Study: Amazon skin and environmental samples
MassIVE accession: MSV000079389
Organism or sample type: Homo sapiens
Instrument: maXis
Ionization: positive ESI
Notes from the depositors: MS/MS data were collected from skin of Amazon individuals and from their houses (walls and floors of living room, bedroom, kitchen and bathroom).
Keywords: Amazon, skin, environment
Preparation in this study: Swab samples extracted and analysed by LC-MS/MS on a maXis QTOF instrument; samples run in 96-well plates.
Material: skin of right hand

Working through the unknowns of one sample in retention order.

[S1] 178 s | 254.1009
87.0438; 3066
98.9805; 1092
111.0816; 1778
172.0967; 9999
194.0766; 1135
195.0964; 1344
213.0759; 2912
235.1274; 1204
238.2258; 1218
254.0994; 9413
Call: C10H17NNaO5+; most likely C10H17NO5 as [M+Na]+. No structure assigned. Another ion of the same compound would help confirm this.
Assigned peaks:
87.0438 C4H7O2+
172.0967 C8H14NO3+ (C2H3NaO2 lost)
213.0759 C10H13O5+ (H4NNa lost)
254.0994 precursor

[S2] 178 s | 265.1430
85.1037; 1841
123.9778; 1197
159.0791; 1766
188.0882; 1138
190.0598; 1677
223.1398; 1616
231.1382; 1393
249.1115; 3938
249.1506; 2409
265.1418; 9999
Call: Ion formula probably C15H21O4+.

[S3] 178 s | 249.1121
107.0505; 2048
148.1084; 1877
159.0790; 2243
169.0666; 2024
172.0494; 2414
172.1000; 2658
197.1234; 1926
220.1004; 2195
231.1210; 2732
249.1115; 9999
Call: Ion formula probably C14H17O4+. Some main peaks are unassigned, so the spectrum may be mixed.

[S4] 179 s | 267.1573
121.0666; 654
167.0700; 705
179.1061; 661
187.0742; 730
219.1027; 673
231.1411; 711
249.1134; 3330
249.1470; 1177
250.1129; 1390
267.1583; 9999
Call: The ion is C13H24NaO4+. This scan alone may not settle the call.

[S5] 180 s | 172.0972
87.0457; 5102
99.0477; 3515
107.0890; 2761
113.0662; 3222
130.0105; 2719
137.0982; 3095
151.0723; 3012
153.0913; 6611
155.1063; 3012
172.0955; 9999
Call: The ion is C8H14NO3+. This scan alone may not settle the call. Some main peaks are unassigned, so the spectrum may be mixed.

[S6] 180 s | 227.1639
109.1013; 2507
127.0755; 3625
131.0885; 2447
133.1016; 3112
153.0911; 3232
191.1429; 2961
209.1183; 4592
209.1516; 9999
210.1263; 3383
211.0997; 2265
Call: The ion is C13H23O3+. Some main peaks are unassigned, so the spectrum may be mixed.

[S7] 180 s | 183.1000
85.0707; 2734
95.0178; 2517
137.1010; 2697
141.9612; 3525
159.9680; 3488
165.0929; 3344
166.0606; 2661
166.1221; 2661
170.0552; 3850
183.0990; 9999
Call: Ion formula probably C6H11N6O+. This scan alone may not settle the call. Some main peaks are unassigned, so the spectrum may be mixed.

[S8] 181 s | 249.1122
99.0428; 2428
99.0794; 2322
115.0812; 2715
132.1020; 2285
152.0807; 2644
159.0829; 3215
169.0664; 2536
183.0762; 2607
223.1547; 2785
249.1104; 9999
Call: Ion formula probably C14H17O4+. Some main peaks are unassigned, so the spectrum may be mixed.

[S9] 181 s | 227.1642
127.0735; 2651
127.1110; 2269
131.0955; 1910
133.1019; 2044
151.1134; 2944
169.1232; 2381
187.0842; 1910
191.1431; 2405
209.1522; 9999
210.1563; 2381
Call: The ion is C13H23O3+. Some main peaks are unassigned, so the spectrum may be mixed.

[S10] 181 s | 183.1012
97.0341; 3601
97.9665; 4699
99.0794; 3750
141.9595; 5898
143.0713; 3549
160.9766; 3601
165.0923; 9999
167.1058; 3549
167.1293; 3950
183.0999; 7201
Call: Small ions: 143.0713 C7H11O3+.

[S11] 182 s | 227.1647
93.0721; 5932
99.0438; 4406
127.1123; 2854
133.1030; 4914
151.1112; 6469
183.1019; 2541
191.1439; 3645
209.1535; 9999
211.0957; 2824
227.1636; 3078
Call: The ion is C13H23O3+. Some main peaks are unassigned, so the spectrum may be mixed.

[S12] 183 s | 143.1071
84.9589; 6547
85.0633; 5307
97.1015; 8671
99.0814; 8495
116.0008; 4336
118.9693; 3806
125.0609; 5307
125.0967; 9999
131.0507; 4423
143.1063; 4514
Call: C8H15O2+; most likely C8H14O2 as [M+H]+. No structure assigned.

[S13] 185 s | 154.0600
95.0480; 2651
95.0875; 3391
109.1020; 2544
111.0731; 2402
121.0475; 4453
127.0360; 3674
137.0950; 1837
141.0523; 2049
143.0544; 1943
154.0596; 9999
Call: Unknown.

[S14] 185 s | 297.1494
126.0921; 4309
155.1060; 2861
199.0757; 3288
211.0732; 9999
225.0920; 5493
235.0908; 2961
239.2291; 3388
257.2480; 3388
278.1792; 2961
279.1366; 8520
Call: The ion is C19H21O3+. Some main peaks are unassigned, so the spectrum may be mixed.

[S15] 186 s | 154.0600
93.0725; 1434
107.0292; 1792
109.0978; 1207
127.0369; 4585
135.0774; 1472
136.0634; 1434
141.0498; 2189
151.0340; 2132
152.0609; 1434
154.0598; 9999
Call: Unassigned.

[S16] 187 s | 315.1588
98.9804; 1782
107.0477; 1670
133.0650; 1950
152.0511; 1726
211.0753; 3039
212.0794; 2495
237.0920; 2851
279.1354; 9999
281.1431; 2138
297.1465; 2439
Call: The ion is C19H23O4+. This scan alone may not settle the call.

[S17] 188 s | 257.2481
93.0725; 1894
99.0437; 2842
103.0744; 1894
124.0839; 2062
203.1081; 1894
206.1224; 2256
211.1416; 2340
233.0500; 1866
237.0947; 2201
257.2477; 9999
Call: Ion formula probably C16H33O2+. Some main peaks are unassigned, so the spectrum may be mixed.

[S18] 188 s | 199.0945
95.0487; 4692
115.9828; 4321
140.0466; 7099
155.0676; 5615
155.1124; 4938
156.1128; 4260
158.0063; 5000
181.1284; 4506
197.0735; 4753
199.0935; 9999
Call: Unknown.

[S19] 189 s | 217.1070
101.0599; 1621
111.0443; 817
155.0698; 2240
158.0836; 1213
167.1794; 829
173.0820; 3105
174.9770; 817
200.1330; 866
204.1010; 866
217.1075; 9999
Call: Ion formula probably C10H17O5+.

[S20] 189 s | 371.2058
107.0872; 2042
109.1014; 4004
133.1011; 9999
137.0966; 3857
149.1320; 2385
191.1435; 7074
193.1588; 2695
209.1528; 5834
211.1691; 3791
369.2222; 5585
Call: Ion formula probably C19H31O7+.
Assigned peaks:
109.1014 C8H13+
133.1011 C10H13+
137.0966 C9H13O+
149.1320 C11H17+
191.1435 C13H19O+
193.1588 C13H21O+
209.1528 C13H21O2+
211.1691 C13H23O2+

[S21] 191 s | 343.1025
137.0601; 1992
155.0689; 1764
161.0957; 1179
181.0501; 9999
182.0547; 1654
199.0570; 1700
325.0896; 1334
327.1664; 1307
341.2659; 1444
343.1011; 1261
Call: Ion formula probably C15H19O9+.
Assigned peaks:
137.0601 C8H9O2+
161.0957 C11H13O+
181.0501 C9H9O4+
343.1011 precursor

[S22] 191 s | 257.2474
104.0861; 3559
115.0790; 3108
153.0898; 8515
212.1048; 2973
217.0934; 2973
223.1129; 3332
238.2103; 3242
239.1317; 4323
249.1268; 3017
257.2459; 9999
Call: Ion formula probably C16H33O2+. Some main peaks are unassigned, so the spectrum may be mixed.

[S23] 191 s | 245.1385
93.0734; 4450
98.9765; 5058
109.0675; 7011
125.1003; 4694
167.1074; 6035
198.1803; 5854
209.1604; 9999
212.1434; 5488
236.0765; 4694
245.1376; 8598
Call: Ion formula probably C12H21O5+. This scan alone may not settle the call. Some main peaks are unassigned, so the spectrum may be mixed.

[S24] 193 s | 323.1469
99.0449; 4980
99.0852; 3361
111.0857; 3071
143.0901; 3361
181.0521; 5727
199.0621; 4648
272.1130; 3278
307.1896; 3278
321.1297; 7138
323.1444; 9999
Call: Ion formula probably C15H24NaO6+. Some main peaks are unassigned, so the spectrum may be mixed.

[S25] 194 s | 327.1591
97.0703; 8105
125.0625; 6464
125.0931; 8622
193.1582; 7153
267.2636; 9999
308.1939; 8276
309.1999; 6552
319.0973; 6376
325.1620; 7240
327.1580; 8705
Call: The ion is C20H23O4+. This scan alone may not settle the call. Some main peaks are unassigned, so the spectrum may be mixed.

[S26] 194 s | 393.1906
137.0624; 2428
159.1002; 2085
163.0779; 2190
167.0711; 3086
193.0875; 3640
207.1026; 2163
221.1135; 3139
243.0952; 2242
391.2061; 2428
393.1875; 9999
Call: Ion formula probably C19H30NaO7+. Another ion of the same compound would help confirm this.

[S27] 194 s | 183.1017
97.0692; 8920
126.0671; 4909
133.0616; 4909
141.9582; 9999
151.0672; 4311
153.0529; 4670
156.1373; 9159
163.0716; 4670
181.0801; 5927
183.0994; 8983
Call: No annotation.

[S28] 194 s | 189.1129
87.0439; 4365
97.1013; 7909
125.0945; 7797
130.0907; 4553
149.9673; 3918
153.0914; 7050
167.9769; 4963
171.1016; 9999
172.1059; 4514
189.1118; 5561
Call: The ion is C9H17O4+. Some main peaks are unassigned, so the spectrum may be mixed.

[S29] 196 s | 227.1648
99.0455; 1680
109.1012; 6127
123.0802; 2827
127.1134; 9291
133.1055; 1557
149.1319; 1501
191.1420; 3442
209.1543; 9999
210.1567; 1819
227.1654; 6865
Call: C13H23O3+; most likely C13H22O3 as [M+H]+. No structure assigned. This scan alone may not settle the call.
Assigned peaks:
109.1012 C8H13+
123.0802 C8H11O+
149.1319 C11H17+ (C2H6O3 lost)
191.1420 C13H19O+ (2 H2O lost)
209.1543 C13H21O2+ (H2O lost)
227.1654 precursor

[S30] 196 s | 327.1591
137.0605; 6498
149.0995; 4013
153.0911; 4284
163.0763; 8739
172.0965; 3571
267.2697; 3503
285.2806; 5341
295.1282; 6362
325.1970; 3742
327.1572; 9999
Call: Ion formula probably C20H23O4+. Some main peaks are unassigned, so the spectrum may be mixed.

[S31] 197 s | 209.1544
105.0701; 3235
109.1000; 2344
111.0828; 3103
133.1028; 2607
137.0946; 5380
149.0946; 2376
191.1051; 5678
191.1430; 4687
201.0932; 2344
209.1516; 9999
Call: Losses from the precursor: H2O to 191.1430. Small ions: 105.0701 C8H9+.

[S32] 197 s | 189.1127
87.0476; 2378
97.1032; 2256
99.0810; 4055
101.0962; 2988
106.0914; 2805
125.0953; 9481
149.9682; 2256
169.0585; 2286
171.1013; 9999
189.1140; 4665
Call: The ion is C9H17O4+. Some main peaks are unassigned, so the spectrum may be mixed.

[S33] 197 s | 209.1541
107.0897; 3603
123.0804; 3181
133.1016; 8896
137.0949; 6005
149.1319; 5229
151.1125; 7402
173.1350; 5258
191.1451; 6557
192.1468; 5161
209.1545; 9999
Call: The ion is C13H21O2+. This scan alone may not settle the call.

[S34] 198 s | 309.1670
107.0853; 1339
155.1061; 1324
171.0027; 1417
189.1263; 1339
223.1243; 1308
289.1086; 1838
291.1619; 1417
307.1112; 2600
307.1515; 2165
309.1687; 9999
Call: Ion formula probably C15H26NaO5+. This scan alone may not settle the call.
